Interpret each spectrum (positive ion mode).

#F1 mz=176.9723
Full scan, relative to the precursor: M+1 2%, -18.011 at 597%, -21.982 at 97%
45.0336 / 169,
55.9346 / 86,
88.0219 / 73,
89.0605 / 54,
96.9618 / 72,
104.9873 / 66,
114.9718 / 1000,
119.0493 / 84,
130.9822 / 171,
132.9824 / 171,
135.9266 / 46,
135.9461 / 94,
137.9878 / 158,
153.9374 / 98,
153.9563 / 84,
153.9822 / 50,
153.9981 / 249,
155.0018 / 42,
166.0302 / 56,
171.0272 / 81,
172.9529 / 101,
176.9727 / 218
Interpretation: Reads as inorganic or metal-containing ion. Estimated probability 0.80. Retention 1.3 min. Energy setting: 30.

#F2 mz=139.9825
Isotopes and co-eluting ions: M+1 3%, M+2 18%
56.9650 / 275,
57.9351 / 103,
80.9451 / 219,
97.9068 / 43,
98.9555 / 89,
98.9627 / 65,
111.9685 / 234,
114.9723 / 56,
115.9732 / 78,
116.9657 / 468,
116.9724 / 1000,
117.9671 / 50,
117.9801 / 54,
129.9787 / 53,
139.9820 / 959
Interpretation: Reads as inorganic or metal-containing ion. Estimated probability 0.80. Retention 1.3 min. Energy setting: 30.

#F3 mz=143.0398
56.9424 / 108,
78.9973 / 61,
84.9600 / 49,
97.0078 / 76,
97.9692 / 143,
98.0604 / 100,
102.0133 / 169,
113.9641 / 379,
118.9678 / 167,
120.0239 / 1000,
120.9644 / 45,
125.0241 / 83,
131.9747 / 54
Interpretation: Fragments with one fitting formula: 98.0604 C5H8NO+. The spectrum may be mixed. Retention 1.3 min. Energy setting: 30.

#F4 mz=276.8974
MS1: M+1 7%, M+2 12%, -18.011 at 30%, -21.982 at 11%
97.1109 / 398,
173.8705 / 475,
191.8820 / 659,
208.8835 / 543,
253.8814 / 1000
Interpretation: Reads as inorganic or metal-containing ion. Estimated probability 0.65. Retention 1.3 min. Energy setting: 30.

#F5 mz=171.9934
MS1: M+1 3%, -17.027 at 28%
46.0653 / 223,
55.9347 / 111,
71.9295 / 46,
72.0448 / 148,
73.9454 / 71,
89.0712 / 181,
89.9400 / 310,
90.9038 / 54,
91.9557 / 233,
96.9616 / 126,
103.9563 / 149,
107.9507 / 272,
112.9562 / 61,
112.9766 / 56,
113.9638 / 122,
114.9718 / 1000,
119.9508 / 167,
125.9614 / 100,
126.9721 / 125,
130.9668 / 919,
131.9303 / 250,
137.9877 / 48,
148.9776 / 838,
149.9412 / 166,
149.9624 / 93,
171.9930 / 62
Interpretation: Reads as inorganic or metal-containing ion. Estimated probability 0.80. Retention 1.3 min. Energy setting: 30.

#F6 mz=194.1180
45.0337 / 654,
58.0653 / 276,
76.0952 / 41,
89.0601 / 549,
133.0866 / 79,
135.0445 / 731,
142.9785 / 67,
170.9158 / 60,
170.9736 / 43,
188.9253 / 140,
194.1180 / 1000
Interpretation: Neutral losses: C3H9N to 135.0445. Fragments with one fitting formula: 89.0601 C4H9O2+, 58.0653 C3H8N+, 45.0337 C2H5O+. Often a marker: 89.0601 (polyethylene glycol unit); isomers are possible. Retention 1.3 min. Energy setting: 30.

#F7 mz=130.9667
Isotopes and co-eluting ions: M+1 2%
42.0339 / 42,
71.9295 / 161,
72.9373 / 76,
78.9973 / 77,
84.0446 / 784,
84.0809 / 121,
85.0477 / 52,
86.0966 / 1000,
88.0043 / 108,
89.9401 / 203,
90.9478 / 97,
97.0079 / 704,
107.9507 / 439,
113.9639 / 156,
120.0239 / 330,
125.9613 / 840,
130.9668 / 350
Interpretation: No confident match or formula. Retention 1.3 min. Energy setting: 30.

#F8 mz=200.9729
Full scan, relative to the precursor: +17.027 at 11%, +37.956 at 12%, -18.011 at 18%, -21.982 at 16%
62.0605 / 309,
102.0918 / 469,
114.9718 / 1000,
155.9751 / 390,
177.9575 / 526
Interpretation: Reads as iron adduct ion (FeC5H7NO4+). Estimated probability 0.60. Retention 1.3 min. Energy setting: 30.

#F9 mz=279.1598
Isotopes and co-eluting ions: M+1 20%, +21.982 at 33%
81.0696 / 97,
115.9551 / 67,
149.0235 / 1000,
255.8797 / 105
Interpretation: Likely formula C16H22O4 ([M+H]+, ion C16H23O4+). Likely class: Benzene and substituted derivatives. Estimated probability 0.89. Retention 1.3 min. Energy setting: 30.
Candidates for C16H22O4 [M+H]+, with the chance of each: Dibutyl phthalate, CCCCOC(=O)c1ccccc1C(=O)OCCCC: 30%; Diisobutyl phthalate, CC(C)COC(=O)c1ccccc1C(=O)OCC(C)C: 4%; Octyl hydrogen phthalate, CCCCCCCCOC(=O)c1ccccc1C(=O)O: 3%; none of these: 63%
Peaks: 81.0696: C6H9+; 149.0235: C8H5O3+

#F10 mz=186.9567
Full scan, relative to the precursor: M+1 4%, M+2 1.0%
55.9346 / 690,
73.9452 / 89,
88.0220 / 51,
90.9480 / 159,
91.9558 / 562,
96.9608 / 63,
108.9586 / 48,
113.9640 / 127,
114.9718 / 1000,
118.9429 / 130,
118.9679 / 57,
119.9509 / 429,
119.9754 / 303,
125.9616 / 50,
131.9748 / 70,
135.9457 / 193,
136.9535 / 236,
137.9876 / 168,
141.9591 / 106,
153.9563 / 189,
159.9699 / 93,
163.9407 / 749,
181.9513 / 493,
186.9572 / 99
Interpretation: Reads as inorganic or metal-containing ion. Estimated probability 0.80. Retention 1.3 min. Energy setting: 30.

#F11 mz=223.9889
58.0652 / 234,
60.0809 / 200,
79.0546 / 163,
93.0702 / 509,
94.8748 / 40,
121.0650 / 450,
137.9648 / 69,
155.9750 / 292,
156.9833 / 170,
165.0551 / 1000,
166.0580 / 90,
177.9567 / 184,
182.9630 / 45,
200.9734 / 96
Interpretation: Unassigned. The spectrum may be mixed. Retention 1.3 min. Energy setting: 30.

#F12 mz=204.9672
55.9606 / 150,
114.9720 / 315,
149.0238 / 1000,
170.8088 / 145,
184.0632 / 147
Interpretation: Reads as inorganic or metal-containing ion. This scan alone may not settle the call. Estimated probability 0.78. The spectrum may be mixed. Retention 1.3 min. Energy setting: 30.

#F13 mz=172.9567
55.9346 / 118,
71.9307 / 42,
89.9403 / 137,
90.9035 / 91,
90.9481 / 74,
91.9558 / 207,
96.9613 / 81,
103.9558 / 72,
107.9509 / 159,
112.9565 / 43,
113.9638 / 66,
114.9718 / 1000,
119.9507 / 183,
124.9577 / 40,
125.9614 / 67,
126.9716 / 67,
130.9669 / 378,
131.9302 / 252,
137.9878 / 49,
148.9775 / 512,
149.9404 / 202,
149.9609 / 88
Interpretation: Reads as inorganic or metal-containing ion. Estimated probability 0.80. The spectrum may be mixed. Retention 1.3 min. Energy setting: 30.

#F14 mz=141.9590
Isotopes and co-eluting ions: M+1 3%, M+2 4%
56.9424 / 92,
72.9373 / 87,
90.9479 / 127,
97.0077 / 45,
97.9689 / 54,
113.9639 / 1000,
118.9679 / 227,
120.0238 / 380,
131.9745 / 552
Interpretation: Reads as inorganic or metal-containing ion. Estimated probability 0.80. Retention 1.3 min. Energy setting: 30.

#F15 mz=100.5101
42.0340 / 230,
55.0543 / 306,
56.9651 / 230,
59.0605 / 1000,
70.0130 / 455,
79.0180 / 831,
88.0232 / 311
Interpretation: Unknown. Retention 1.3 min. Energy setting: 30.

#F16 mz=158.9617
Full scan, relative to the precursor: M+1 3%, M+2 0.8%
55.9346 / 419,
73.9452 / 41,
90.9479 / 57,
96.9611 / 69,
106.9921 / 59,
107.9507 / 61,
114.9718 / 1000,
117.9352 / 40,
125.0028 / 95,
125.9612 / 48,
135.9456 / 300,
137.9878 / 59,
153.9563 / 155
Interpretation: Reads as inorganic or metal-containing ion. Estimated probability 0.80. Retention 1.3 min. Energy setting: 30.

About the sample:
Mass spectrometer: Thermo Orbitrap Exploris 120
Treatment: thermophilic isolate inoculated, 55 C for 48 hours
Method: positive ion mode
Material: sterilized milk culture
Group: thermophile
Strain: isolate GR1
Sample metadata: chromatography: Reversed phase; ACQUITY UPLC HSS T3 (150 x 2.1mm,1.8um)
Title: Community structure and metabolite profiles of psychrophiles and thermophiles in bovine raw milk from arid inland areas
